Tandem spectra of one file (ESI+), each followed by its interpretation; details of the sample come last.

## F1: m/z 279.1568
67.0546 | 8 = C5H7+ / 81.0700 | 13 = C6H9+ (loss of C8H15NaO4) / 95.0855 | 17 = C7H11+ (loss of C7H13NaO4) / 109.1012 | 11 = C8H13+ (loss of C6H11NaO4) / 121.1012 | 4 /
123.1168 | 4 = C9H15+ (loss of C5H9NaO4) / 135.1166 | 4 / 149.0573 | 6 = C7H10NaO2+ (loss of C7H14O2) / 153.0886 | 16 = C7H14NaO2+ (loss of C7H10O2) / 279.1567 | 100 = C14H24NaO4+ precursor
Result: Ion C14H24NaO4+, likely [M+Na]+ of C14H24O4; structure open. Confidence 0.84. Elutes at 4.9 min.

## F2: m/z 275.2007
93.0699 | 32 = C7H9+ (loss of C11H18O2) / 95.0855 | 32 = C7H11+ (loss of C11H16O2) / 107.0855 | 35 = C8H11+ (loss of C10H16O2) / 119.0855 | 31 = C9H11+ (loss of C9H16O2) / 121.1011 | 39 /
133.1011 | 34 / 135.1167 | 57 / 147.1168 | 31 = C11H15+ (loss of C7H12O2) / 257.0808 | 90 / 275.2006 | 100 = C18H27O2+ precursor
Result: Composition C18H27O2+; not identified further. Confidence 1.00. Elutes at 4.9 min.

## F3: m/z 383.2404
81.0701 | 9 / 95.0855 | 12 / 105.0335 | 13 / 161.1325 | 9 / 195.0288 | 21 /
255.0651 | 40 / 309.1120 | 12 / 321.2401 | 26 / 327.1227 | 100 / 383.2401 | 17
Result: By mass alone: 161.1325 C12H17+, 95.0855 C7H11+, 81.0701 C6H9+. No confident formula. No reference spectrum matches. Elutes at 5.0 min.

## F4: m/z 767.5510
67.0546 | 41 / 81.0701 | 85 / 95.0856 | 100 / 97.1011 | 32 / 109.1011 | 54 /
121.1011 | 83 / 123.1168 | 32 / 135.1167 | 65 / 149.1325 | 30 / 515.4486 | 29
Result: By mass alone: 149.1325 C11H17+, 123.1168 C9H15+, 109.1011 C8H13+, 97.1011 C7H13+, 95.0856 C7H11+, 81.0701 C6H9+, 67.0546 C5H7+. No confident formula. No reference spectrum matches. Elutes at 5.0 min.

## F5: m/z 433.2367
95.0855 | 14 = C7H11+ / 105.0335 | 47 = C7H5O+ / 195.0287 | 56 / 255.0652 | 93 = C15H11O4+ (loss of C13H22) / 309.1122 | 50 = C19H17O4+ (loss of C9H16) /
311.1277 | 54 = C19H19O4+ (loss of C9H14) / 359.1641 | 15 = C24H23O3+ (loss of C4H10O) / 365.1743 | 22 = C23H25O4+ (loss of C5H8) / 377.1747 | 100 = C24H25O4+ (loss of C4H8) / 433.2420 | 34 = C28H33O4+ precursor
Result: Best ion formula, uncertain: C28H33O4+. Confidence 0.74. Elutes at 5.0 min.

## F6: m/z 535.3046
105.0335 | 46 = C7H5O+ / 107.0854 | 15 = C8H11+ / 195.0287 | 18 = C9H7O5+ / 217.0856 | 24 = C13H13O3+ / 231.0655 | 25 = C13H11O4+ /
255.0648 | 34 = C15H11O4+ / 309.1118 | 100 = C19H17O4+ / 311.1281 | 21 = C19H19O4+ / 363.1594 | 15 = C23H23O4+ (loss of C10H20O2) / 431.2219 | 23 = C28H31O4+ (loss of C5H12O2)
Result: Ion C33H43O6+, likely [M+H]+ of C33H42O6; structure open. Confidence 0.77. Elutes at 5.0 min.

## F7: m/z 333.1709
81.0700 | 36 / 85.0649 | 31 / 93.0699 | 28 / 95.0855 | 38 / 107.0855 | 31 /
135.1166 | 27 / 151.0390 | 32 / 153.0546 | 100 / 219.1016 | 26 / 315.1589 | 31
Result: By mass alone: 153.0546 C8H9O3+, 107.0855 C8H11+, 95.0855 C7H11+, 93.0699 C7H9+, 85.0649 C5H9O+, 81.0700 C6H9+. No confident formula. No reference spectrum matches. Elutes at 5.0 min.

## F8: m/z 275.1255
81.0700 | 27 = C6H9+ (loss of C8H11NaO4) / 93.0699 | 29 = C7H9+ (loss of C7H11NaO4) / 95.0855 | 32 = C7H11+ (loss of C7H9NaO4) / 105.0699 | 27 = C8H9+ (loss of C6H11NaO4) / 107.0851 | 26 = C8H11+ (loss of C6H9NaO4) /
119.0855 | 28 = C9H11+ (loss of C5H9NaO4) / 135.1168 | 35 / 147.1169 | 27 = C11H15+ (loss of C3H5NaO4) / 257.0808 | 30 / 275.1254 | 100 = C14H20NaO4+ precursor
Result: Best ion formula, uncertain: C14H20NaO4+. Confidence 0.56. Elutes at 5.0 min.

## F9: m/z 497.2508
173.0208 | 16 = C8H6NaO3+ / 329.2096 | 1 / 347.2192 | 100 = C19H32NaO4+ (loss of C8H6O3) / 497.2504 | 22 = C27H38NaO7+ precursor
Result: Best ion formula, uncertain: C27H38NaO7+. Confidence 0.81. Elutes at 5.1 min.

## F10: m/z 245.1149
81.0701 | 6 = C6H9+ (loss of C7H9NaO3) / 95.0856 | 8 = C7H11+ (loss of C6H7NaO3) / 119.0855 | 8 = C9H11+ (loss of C4H7NaO3) / 121.1012 | 8 / 133.1010 | 7 /
145.1011 | 8 = C11H13+ (loss of C2H5NaO3) / 159.1169 | 8 = C12H15+ (loss of CH3NaO3) / 199.1485 | 8 / 227.1796 | 8 / 245.1151 | 100 = C13H18NaO3+ precursor
Result: Composition C13H18NaO3+; not identified further. Another ion of the same compound would help confirm this. Confidence 0.97. Elutes at 5.1 min.

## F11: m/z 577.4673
67.0546 | 45 = C5H7+ / 81.0701 | 94 = C6H9+ / 93.0700 | 35 = C7H9+ / 95.0856 | 100 = C7H11+ / 109.1012 | 67 = C8H13+ /
118.0862 | 55 / 121.1012 | 85 / 123.1168 | 33 = C9H15+ / 133.1011 | 40 / 135.1168 | 70
Result: Ion C32H65O8+, likely [M+H]+ of C32H64O8; structure open. Confidence 0.85. Elutes at 5.1 min.
Ranked candidates for C32H64O8 [M+H]+: OCC1(CO)CCCCCCCCCCCCCCCCCCCCC(CO)(CO)C(CO)(CO)C1(CO)CO 21%; cyclodotriacontane-1,1,2,2,3,3,4,4-octol, OC1(O)CCCCCCCCCCCCCCCCCCCCCCCCCCCCC(O)(O)C(O)(O)C1(O)O 7%; none of these 72%

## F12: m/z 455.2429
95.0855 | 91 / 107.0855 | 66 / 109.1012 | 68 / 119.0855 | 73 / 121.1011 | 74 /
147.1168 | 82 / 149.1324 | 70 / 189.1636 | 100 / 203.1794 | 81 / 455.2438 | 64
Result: Tentative formulas, best first: C27H35O6+ (95% of fragment height). Under C27H35O6+: fragment formulas: 203.1794 C15H23+, 189.1636 C14H21+, 149.1324 C11H17+, 147.1168 C11H15+, 119.0855 C9H11+, 109.1012 C8H13+, 107.0855 C8H11+, 95.0855 C7H11+. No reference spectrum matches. Elutes at 5.1 min.

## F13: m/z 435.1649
55.0547 | 35 = C4H7+ / 83.0492 | 100 = C5H7O+ / 95.0856 | 26 = C7H11+ / 107.0856 | 17 = C8H11+ / 109.1013 | 20 = C8H13+ /
229.0863 | 20 = C14H13O3+ / 233.0807 | 22 = C13H13O4+ / 275.0912 | 96 = C15H15O5+ (loss of C7H12O4) / 293.1019 | 79 = C15H17O6+ (loss of C7H10O3) / 393.1548 | 18 = C20H25O8+ (loss of C2H2O)
Result: Best ion formula, uncertain: C22H27O9+. Confidence 0.90. Elutes at 5.2 min.

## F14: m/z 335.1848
81.0701 | 63 = C6H9+ / 85.0649 | 50 = C5H9O+ / 93.0698 | 41 = C7H9+ / 95.0855 | 77 = C7H11+ / 107.0854 | 50 = C8H11+ /
108.0443 | 47 / 109.1012 | 61 = C8H13+ / 121.1011 | 41 / 249.1120 | 75 = C14H17O4+ (loss of C5H10O) / 335.1819 | 100 = C19H27O5+ precursor
Result: Best ion formula, uncertain: C19H27O5+. Confidence 0.83. Elutes at 5.2 min.

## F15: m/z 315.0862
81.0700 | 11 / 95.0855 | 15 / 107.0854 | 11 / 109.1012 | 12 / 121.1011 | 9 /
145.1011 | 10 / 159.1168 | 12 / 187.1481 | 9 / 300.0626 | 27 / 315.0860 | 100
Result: Best ion formula, uncertain: C17H15O6+. Elutes at 5.2 min.

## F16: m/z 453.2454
81.0700 | 9 = C6H9+ / 95.0855 | 12 = C7H11+ / 107.0855 | 10 = C8H11+ / 109.1012 | 16 = C8H13+ / 121.1011 | 8 /
133.1012 | 7 / 145.1012 | 7 = C11H13+ / 147.1168 | 7 = C11H15+ / 295.1514 | 22 = C14H24NaO5+ (loss of C8H14O3) / 453.2451 | 100 = C22H38NaO8+ precursor
Result: Best ion formula, uncertain: C22H38NaO8+. Elutes at 5.2 min.

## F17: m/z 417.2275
72.0810 | 21 / 101.0597 | 15 = C5H9O2+ / 109.1011 | 16 = C8H13+ / 121.1011 | 14 / 133.1011 | 16 /
153.0546 | 100 = C8H9O3+ / 172.1331 | 33 / 173.1365 | 28 / 193.0858 | 24 = C11H13O3+ / 200.1279 | 14
Result: Best ion formula, uncertain: C24H33O6+. Confidence 0.83. Elutes at 5.3 min.

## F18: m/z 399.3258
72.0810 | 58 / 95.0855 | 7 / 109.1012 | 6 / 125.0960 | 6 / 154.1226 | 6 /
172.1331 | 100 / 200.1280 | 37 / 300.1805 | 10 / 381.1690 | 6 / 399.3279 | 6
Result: Composition C27H43O2+; not identified further. A better scan would help confirm this. Some main peaks are unassigned, so the spectrum may be mixed. Elutes at 5.3 min.

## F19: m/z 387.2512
81.0700 | 8 = C6H9+ / 95.0855 | 12 = C7H11+ / 123.0804 | 7 = C8H11O+ / 151.0390 | 11 = C8H7O3+ / 173.0961 | 13 = C12H13O+ /
201.0908 | 8 = C13H13O2+ (loss of C9H23NaO2) / 219.1017 | 10 = C13H15O3+ (loss of C9H21NaO) / 233.1145 | 4 = C12H18NaO3+ (loss of C10H18O) / 369.2400 | 42 = C22H34NaO3+ (loss of H2O) / 387.2509 | 100 = C22H36NaO4+ precursor
Result: Best ion formula, uncertain: C22H36NaO4+. A better scan would help confirm this. Confidence 0.63. Elutes at 5.3 min.

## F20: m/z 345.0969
151.0388 | 1 / 259.0602 | 1 / 287.0549 | 2 = C15H11O6+ (loss of C3H6O) / 302.0783 | 1 / 315.0498 | 16 = C16H11O7+ (loss of C2H6) /
329.0659 | 1 / 330.0734 | 49 = C17H14O7+• / 345.0969 | 100 = C18H17O7+ precursor
Result: [M+H]+ of C18H16O7; best candidate, uncertain: Pachypodol, COc1cc(O)c2c(=O)c(OC)c(-c3ccc(O)c(OC)c3)oc2c1. Likely class: Flavonoids. Confidence 0.51. Elutes at 5.3 min.
Ranked candidates for C18H16O7 [M+H]+: Pachypodol, COc1cc(O)c2c(=O)c(OC)c(-c3ccc(O)c(OC)c3)oc2c1 51%; Ayanin, COc1cc(O)c2c(=O)c(OC)c(-c3ccc(OC)c(O)c3)oc2c1 11%; none of these 38%

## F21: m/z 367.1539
105.0335 | 4 = C7H5O+ / 233.0445 | 25 = C12H9O5+ (loss of C10H14) / 251.0549 | 19 / 311.0913 | 100 = C18H15O5+ (loss of C4H8) / 367.1536 | 3 = C22H23O5+ precursor
Result: Ion C22H23O5+, likely [M+H]+ of C22H22O5; structure open. Confidence 0.85. Elutes at 5.3 min.

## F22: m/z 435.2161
69.0701 | 2 / 95.0856 | 1 / 105.0335 | 24 = C7H5O+ / 109.1011 | 1 / 219.0652 | 9 = C12H11O4+ /
233.0444 | 23 = C12H9O5+ / 251.0549 | 21 / 275.1276 | 3 / 311.0913 | 100 = C18H15O5+ (loss of C9H16) / 379.1537 | 2
Result: Best ion formula, uncertain: C27H31O5+. Confidence 0.76. Elutes at 5.4 min.

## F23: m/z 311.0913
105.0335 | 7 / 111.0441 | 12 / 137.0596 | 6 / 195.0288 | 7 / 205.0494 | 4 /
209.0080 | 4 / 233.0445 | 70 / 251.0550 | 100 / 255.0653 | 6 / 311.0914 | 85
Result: Ion C18H15O5+, likely [M+H]+ of C18H14O5; structure open. Elutes at 5.4 min.

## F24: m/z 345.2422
81.0700 | 19 = C6H9+ / 85.0648 | 21 = C5H9O+ / 95.0855 | 20 = C7H11+ / 107.0854 | 24 = C8H11+ / 123.0803 | 26 = C8H11O+ /
125.0960 | 70 = C8H13O+ / 147.1167 | 17 = C11H15+ (loss of C11H18O3) / 315.0496 | 23 / 330.0731 | 100 / 345.2415 | 58 = C22H33O3+ precursor
Result: Composition C22H33O3+; not identified further. Confidence 1.00. Elutes at 5.4 min.

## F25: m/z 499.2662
81.0703 | 2 / 93.0700 | 4 = C7H9+ / 95.0856 | 3 / 105.0335 | 10 = C7H5O+ / 107.0855 | 5 = C8H11+ /
135.1170 | 4 / 207.0264 | 38 = C8H8NaO5+ / 209.0415 | 3 / 315.2293 | 100 = C19H32NaO2+ (loss of C8H8O5) / 499.2656 | 97 = C27H40NaO7+ precursor
Result: Best ion formula, uncertain: C27H40NaO7+. Confidence 0.59. Elutes at 5.4 min.
Ranked candidates for C27H40O7 [M+Na]+: CCC1C(=O)CC2C3CCC4C(OC(C)=O)C(OC(C)=O)C(OC(C)=O)CC4(C)C3CCC12C 16%; none of these 84%

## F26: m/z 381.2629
81.0700 | 74 = C6H9+ / 95.0855 | 100 = C7H11+ / 105.0335 | 58 = C7H5O+ / 107.0855 | 74 = C8H11+ / 109.1012 | 63 = C8H13+ /
119.0855 | 50 = C9H11+ / 121.1011 | 70 / 135.1168 | 54 / 161.1324 | 66 = C12H17+ / 175.1480 | 52 = C13H19+
Result: Best ion formula, uncertain: C22H37O5+. A better scan would help confirm this. Confidence 0.71. Elutes at 5.5 min.

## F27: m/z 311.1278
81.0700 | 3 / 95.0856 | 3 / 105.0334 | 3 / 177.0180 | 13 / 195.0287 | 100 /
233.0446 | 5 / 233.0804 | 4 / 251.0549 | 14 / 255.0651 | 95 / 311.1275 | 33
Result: Best ion formula, uncertain: C19H19O4+. This spectrum alone may not be enough to confirm it. Elutes at 5.5 min.

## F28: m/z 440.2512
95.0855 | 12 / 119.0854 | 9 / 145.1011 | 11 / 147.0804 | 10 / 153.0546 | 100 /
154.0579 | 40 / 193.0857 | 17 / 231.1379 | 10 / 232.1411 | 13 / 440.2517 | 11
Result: Composition C27H35O5+; not identified further. The selected precursor is its M+1 isotope peak. Confidence 0.94. Elutes at 5.5 min.

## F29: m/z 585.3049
81.0701 | 75 = C6H9+ / 95.0856 | 84 = C7H11+ / 109.1012 | 32 = C8H13+ / 121.1013 | 32 / 133.1012 | 31 /
137.0233 | 36 = C7H5O3+ / 153.0546 | 100 = C8H9O3+ / 177.0547 | 29 = C10H9O3+ / 193.0860 | 57 = C11H13O3+ / 359.1127 | 41 = C19H19O7+
Result: Best ion formula, uncertain: C33H45O9+. Confidence 0.59. Elutes at 5.5 min.

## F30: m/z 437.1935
95.0856 | 19 = C7H11+ / 107.0856 | 12 = C8H11+ / 109.1012 | 15 = C8H13+ / 119.0855 | 12 = C9H11+ / 121.1012 | 13 /
133.1012 | 13 / 159.1170 | 12 = C12H15+ / 163.0390 | 17 = C9H7O3+ / 419.3310 | 17 / 437.1935 | 100 = C24H30NaO6+ precursor
Result: Best ion formula, uncertain: C24H30NaO6+. Confidence 0.59. Elutes at 5.6 min.

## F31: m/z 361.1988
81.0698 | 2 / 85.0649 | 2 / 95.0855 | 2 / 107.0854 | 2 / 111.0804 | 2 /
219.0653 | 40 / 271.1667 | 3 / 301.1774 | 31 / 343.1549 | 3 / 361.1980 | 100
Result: Best ion formula, uncertain: C19H30NaO5+. Elutes at 5.6 min.

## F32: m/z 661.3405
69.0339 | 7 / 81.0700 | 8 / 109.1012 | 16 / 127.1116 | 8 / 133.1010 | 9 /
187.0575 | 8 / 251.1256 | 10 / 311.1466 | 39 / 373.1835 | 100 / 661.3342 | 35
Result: By mass alone: 127.1116 C8H15O+, 109.1012 C8H13+, 81.0700 C6H9+, 69.0339 C4H5O+. Tentative formulas, best first: C30H54NaO14+ (100% of fragment height). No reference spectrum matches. Elutes at 5.6 min.

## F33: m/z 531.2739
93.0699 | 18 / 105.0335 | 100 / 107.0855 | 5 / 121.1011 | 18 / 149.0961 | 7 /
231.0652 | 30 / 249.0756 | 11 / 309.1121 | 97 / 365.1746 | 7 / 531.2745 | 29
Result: Tentative formulas, best first: C33H39O6+ (97% of fragment height); C25H43N2O8S+ (100% of fragment height). Under C33H39O6+: fragments: 365.1746 C23H25O4+, 309.1121 C19H17O4+, 249.0756 C13H13O5+, 231.0652 C13H11O4+, 149.0961 C10H13O+, 107.0855 C8H11+, 105.0335 C7H5O+, 93.0699 C7H9+. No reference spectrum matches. Elutes at 5.6 min.

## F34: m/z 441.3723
81.0701 | 11 = C6H9+ / 93.0699 | 11 = C7H9+ / 95.0855 | 17 = C7H11+ / 107.0855 | 13 = C8H11+ / 109.1012 | 12 = C8H13+ /
121.1012 | 18 / 133.1011 | 14 / 153.0546 | 100 / 159.1169 | 13 = C12H15+ / 193.0859 | 29
Result: Composition C30H49O2+; not identified further. Confidence 1.00. Elutes at 5.6 min.
Ranked candidates for C30H48O2 [M+H]+: allobetulone, CC1(C)CCC23CCC4(C)C(CCC5C6(C)CCC(=O)C(C)(C)C6CCC54C)C2C1OC3 8%; Betulinaldehyde, C=C(C)C1CCC2(C=O)CCC3(C)C(CCC4C5(C)CCC(O)C(C)(C)C5CCC43C)C12 4%; CC1(C)CCC23CCC4(C)C(CCC5C6(C)C(=O)CCC(C)(C)C6CCC54C)C2C1OC3 4%; C=C(C=O)C1CCC2(C)CCC3(C)C(CCC4C5(C)CCC(O)C(C)(C)C5CCC43C)C12 3%; none of these 81%

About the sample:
Source given for the study: environmental samples
MS platform: Q Exactive
Method: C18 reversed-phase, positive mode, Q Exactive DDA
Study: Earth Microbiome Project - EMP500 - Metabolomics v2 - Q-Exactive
